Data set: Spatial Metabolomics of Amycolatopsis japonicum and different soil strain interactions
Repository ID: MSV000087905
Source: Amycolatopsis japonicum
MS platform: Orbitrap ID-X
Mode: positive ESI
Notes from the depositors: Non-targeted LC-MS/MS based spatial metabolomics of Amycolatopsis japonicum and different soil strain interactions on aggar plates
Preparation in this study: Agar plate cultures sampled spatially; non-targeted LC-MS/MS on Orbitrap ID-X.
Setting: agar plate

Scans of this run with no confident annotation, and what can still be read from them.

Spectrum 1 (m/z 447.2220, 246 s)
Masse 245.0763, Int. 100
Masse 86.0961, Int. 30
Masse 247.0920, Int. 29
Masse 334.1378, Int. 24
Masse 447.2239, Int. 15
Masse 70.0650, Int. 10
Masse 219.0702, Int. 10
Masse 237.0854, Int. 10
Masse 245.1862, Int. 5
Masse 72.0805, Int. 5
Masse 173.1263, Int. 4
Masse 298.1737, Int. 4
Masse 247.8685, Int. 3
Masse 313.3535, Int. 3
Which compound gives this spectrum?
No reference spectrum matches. No formula scored well. By mass alone: 86.0961 C5H12N+, 70.0650 C4H8N+. Commonly read as 86.0961 (leucine or isoleucine immonium), though other structures fit.

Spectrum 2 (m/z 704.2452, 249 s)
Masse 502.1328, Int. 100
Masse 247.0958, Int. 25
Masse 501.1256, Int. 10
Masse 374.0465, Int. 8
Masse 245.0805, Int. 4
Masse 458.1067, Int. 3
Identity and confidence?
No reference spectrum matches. Ranked ion formulas (unconfirmed): C36H38N3O12+ 0.11.

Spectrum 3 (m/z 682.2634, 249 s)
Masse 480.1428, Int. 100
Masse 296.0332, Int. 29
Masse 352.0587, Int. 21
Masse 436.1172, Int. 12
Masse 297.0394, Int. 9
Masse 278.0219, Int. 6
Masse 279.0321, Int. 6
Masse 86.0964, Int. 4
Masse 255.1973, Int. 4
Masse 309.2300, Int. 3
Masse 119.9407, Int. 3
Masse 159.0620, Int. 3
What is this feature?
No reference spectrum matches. Ranked ion formulas (unconfirmed): C37H41NNaO10+ 0.14.
